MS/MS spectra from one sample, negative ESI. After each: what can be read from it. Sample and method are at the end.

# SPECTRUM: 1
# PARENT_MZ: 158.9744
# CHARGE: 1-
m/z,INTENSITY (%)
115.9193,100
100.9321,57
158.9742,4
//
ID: Likely inorganic or metal-containing ion. Retention 13.4 min. Energy setting: 21.5.

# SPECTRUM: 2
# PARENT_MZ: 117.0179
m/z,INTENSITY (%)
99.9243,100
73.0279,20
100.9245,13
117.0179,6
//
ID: Likely inorganic or metal-containing ion. The spectrum may be mixed. Retention 13.4 min. Energy setting: 21.5.

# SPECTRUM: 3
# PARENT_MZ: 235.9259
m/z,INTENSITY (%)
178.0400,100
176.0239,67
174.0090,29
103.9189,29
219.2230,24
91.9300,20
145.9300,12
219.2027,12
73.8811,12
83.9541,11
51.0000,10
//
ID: Likely inorganic or metal-containing ion. This scan alone may not settle the call. Retention 13.4 min. Energy setting: 21.5.

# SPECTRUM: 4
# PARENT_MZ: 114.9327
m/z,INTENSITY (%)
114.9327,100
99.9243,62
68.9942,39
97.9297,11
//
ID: Likely inorganic or metal-containing ion. This scan alone may not settle the call. The spectrum may be mixed. Retention 13.4 min. Energy setting: 21.5.

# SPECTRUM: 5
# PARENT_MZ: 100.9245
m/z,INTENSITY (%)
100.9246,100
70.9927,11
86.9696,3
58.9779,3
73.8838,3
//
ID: Likely inorganic or metal-containing ion. The spectrum may be mixed. Retention 13.4 min. Energy setting: 21.5.

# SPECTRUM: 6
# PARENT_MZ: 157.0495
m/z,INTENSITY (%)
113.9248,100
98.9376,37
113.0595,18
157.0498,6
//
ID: Likely inorganic or metal-containing ion. The spectrum may be mixed. Retention 13.4 min. Energy setting: 21.5.

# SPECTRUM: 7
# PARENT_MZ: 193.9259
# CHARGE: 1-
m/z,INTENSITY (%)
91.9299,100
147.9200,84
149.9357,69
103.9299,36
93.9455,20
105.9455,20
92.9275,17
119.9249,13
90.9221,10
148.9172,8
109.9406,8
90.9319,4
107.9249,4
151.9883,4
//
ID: Likely inorganic or metal-containing ion. Retention 13.4 min. Energy setting: 21.5.

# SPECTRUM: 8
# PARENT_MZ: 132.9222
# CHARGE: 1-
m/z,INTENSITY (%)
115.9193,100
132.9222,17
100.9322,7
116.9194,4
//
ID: Likely inorganic or metal-containing ion. This scan alone may not settle the call. Retention 13.4 min. Energy setting: 21.5.

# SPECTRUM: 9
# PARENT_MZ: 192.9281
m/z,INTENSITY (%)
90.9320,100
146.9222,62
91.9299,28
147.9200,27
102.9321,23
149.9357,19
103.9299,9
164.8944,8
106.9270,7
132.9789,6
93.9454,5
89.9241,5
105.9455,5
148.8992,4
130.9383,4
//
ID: Likely inorganic or metal-containing ion. Retention 13.4 min. Energy setting: 21.5.

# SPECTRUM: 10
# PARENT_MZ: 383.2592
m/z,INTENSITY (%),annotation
383.2592,100,C25H35O3- (precursor)
163.1120,2,C11H15O-
253.2896,2,
//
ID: The ion is C25H35O3-. This scan alone may not settle the call. Retention 13.4 min. Energy setting: 21.5.

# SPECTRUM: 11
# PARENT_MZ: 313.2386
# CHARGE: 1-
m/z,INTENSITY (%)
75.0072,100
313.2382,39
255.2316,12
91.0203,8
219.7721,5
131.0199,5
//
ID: Ion C18H33O4-, likely [M-H]- of C18H34O4; structure open. Much of the strong signal is not assigned to this ion. Retention 13.4 min. Energy setting: 21.5.

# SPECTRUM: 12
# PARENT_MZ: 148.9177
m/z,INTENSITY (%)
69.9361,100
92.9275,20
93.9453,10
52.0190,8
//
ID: Likely inorganic or metal-containing ion. The spectrum may be mixed. Retention 13.4 min. Energy setting: 21.5.

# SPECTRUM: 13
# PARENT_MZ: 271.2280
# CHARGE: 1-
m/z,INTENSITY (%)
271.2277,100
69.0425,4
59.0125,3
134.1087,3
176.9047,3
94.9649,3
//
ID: Ion formula probably C16H31O3-. Retention 13.4 min. Energy setting: 21.5.

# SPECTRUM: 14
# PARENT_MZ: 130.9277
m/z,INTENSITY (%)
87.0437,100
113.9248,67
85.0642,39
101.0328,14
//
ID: Likely inorganic or metal-containing ion. This scan alone may not settle the call. The spectrum may be mixed. Retention 13.4 min. Energy setting: 21.5.

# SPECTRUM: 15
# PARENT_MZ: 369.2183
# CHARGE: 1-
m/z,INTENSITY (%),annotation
295.1809,100,C19H23N2O- (loss of C3H6O2)
233.1663,70,C14H21N2O-
324.2506,16,
105.1207,15,
77.0573,14,
//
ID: Ion formula probably C22H29N2O3-. Retention 13.4 min. Energy setting: 21.5.

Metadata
Species: Solanum lycopersicum
Acquired on: Thermo Q Exactive Plus Orbitrap
Method: C30 reversed phase, negative mode
Extract: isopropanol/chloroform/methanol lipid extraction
Material: roots
Treatment: hypoxia (48 h waterlogging)
Strain: Moneymaker
Study: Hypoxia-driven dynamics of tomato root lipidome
